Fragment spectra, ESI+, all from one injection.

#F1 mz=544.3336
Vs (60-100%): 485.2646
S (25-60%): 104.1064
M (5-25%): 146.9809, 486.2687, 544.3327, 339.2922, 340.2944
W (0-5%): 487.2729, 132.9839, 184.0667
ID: Composition C26H52NNaO7P+; not identified further. It comes off at 412 s.

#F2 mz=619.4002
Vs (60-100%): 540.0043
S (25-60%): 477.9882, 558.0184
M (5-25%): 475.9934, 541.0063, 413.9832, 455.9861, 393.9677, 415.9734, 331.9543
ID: Tentative composition C30H60NaO11+. Some main peaks are unassigned, so the spectrum may be mixed. It comes off at 453 s.

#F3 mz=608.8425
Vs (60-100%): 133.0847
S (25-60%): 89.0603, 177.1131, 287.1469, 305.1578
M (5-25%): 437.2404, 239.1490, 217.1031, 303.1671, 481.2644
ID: No confident match or formula. It comes off at 238 s.

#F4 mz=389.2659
Vs (60-100%): 147.1160 [C11H15+]
S (25-60%): 145.1003 [C11H13+], 325.2523, 213.1623 [C16H21+], 133.0996 [C10H13+], 199.1473 [C15H19+]
M (5-25%): 157.0993 [C12H13+], 159.1163 [C12H15+], 307.2411 [C23H31+], 197.1308 [C15H17+]
ID: [M+H]+ of C24H36O4; best candidate, uncertain: 3,12-Diketocholanic acid, CC(CCC(=O)O)C1CCC2C3CCC4CC(=O)CCC4(C)C3CC(=O)C12C. Estimated probability 0.68. It comes off at 364 s.
Structure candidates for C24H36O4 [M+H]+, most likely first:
  3,12-Diketocholanic acid, CC(CCC(=O)O)C1CCC2C3CCC4CC(=O)CCC4(C)C3CC(=O)C12C, p=68%
  7,12-Dioxo-5beta-cholan-24-oic acid, CC(CCC(=O)O)C1CCC2C3C(=O)CC4CCCCC4(C)C3CC(=O)C12C, p=3%
  something else, p=29%

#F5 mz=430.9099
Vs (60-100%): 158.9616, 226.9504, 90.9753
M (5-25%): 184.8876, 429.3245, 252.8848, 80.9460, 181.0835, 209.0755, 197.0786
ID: Likely inorganic or metal-containing ion. Estimated probability 0.80. It comes off at 630 s.

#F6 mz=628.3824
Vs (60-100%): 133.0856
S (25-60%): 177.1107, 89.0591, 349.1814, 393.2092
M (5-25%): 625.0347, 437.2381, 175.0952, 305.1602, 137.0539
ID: By mass alone: 133.0856 C6H13O3+, 89.0591 C4H9O2+. It comes off at 240 s.

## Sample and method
Sample origin: Homo sapiens
Mass spectrometer: maXis
Clinical group: Crohn's disease
Material: feces
Title: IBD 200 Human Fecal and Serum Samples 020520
